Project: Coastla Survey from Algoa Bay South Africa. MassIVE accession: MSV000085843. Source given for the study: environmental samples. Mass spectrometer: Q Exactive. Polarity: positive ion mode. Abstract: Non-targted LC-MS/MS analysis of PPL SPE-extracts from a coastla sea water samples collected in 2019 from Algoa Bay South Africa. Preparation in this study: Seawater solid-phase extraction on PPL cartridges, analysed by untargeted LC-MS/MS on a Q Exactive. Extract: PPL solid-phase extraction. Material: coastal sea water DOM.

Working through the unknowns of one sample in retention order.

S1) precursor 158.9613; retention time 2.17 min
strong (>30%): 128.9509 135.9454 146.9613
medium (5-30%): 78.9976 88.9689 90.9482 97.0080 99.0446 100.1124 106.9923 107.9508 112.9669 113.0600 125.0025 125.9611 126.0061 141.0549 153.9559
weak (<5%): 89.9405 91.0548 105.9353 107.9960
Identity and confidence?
Likely inorganic or metal-containing ion. Estimated probability 0.80.

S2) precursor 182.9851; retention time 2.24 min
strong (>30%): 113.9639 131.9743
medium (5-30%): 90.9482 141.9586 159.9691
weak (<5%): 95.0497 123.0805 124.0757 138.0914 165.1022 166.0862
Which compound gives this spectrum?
Likely inorganic or metal-containing ion. This scan alone may not settle the call. Estimated probability 0.78.

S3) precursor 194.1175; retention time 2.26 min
strong (>30%): 91.0547 [C7H7+] 194.1171 [precursor]
medium (5-30%): 102.0554 [C4H8NO2+ (loss of C7H8)] 136.0868 138.0551 [C7H8NO2+ (loss of C4H8)] 148.1116 [C10H14N+ (loss of CH2O2)] 176.0699 176.1062 [C11H14NO+ (loss of H2O)]
weak (<5%): 94.0655 [C6H8N+] 108.0446 110.0601 120.0805 134.0596 134.0961 [C9H12N+ (loss of C2H4O2)] 141.9700 142.9778 148.0758 [C9H10NO+ (loss of C2H6O)] 150.0773 151.0803 152.0701 170.9724 177.0902
Annotation?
Ion C11H16NO2+, likely [M+H]+ of C11H15NO2; structure open. Estimated probability 0.82.

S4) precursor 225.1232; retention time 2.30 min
strong (>30%): 207.1138 [C11H15N2O2+ (loss of H2O)] 225.1236 [precursor]
medium (5-30%): 81.0704 [C6H9+] 133.0758 [C8H9N2+ (loss of C3H8O3)] 137.0959 [C9H13O+ (loss of C2H4N2O2)] 147.0801 [C10H11O+ (loss of CH6N2O2)] 165.0904 [C10H13O2+ (loss of CH4N2O)] 165.1020 [C9H13N2O+ (loss of C2H4O2)] 166.0861 [C9H12NO2+ (loss of C2H5NO)] 179.1178 [C10H15N2O+ (loss of CH2O2)] 180.1012 [C10H14NO2+ (loss of CH3NO)] 208.0969 [C11H14NO3+ (loss of NH3)]
weak (<5%): 95.0496 [C6H7O+] 109.0651 [C7H9O+] 119.0857 [C9H11+] 123.0806 124.0757 [C7H10NO+] 137.1071 [C8H13N2+ (loss of C3H4O3)] 138.0911 [C8H12NO+ (loss of C3H5NO2)] 165.0656 [C8H9N2O2+ (loss of C3H8O)] 175.0503 180.0648 [C9H10NO3+ (loss of C2H7N)]
What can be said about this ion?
Ion C11H17N2O3+, likely [M+H]+ of C11H16N2O3; structure open. Estimated probability 0.84.
Ranked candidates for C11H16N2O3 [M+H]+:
- Butalbital, C=CCC1(CC(C)C)C(=O)NC(=O)NC1=O (14%)
- 6-(6-oxopiperidine-2-carbonyl)piperidin-2-one, O=C1CCCC(C(=O)C2CCCC(=O)N2)N1 (4%)
- something else (82%)

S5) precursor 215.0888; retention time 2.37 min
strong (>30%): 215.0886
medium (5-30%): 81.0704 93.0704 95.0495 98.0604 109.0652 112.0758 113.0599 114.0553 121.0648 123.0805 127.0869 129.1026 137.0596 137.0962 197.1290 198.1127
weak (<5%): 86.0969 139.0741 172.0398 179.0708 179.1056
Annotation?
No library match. No formula scored well. Small ions: 112.0758 C6H10NO+, 98.0604 C5H8NO+.

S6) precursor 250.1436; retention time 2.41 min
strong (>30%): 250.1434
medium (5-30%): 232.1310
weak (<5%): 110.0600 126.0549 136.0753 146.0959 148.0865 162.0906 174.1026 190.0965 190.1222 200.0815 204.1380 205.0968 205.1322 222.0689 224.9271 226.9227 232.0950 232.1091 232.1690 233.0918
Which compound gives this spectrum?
Ion formula C14H20NO3+; adduct and structure open.

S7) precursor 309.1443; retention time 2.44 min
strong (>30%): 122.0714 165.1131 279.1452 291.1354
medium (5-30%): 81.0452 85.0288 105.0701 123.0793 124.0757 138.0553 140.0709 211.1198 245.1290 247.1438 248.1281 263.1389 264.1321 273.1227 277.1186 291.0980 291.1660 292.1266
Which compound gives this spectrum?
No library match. No formula scored well. Losses from the precursor: CH4O to 277.1186, 2 H2O to 273.1227, CH2O2 to 263.1389, CH2O2 + H2O to 245.1290. Small ions: 165.1131 C8H13N4+, 140.0709 C7H10NO2+, 138.0553 C7H8NO2+, 124.0757 C7H10NO+, 122.0714 C6H8N3+, 105.0701 C8H9+, 85.0288 C4H5O2+, 81.0452 C4H5N2+.

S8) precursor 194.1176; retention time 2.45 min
strong (>30%): 194.1172 [precursor]
medium (5-30%): 91.0547 [C7H7+] 94.0657 [C6H8N+] 124.0869 136.0870 148.1119 [C10H14N+ (loss of CH2O2)] 176.0703 176.1067 [C11H14NO+ (loss of H2O)]
weak (<5%): 80.0499 [C5H6N+] 102.0552 [C4H8NO2+ (loss of C7H8)] 134.0600 [C8H8NO+ (loss of C3H8O)] 134.0966 [C9H12N+ (loss of C2H4O2)] 138.0548 [C7H8NO2+ (loss of C4H8)] 141.9697 142.9779 148.0755 [C9H10NO+ (loss of C2H6O)] 150.0909 [C9H12NO+ (loss of C2H4O)] 152.0704 [C8H10NO2+ (loss of C3H6)] 162.0912 [C10H12NO+ (loss of CH4O)] 166.0860 [C9H12NO2+ (loss of C2H4)] 170.9737 177.0908 [C11H13O2+ (loss of NH3)]
What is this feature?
Ion C11H16NO2+, likely [M+H]+ of C11H15NO2; structure open. Estimated probability 0.83.
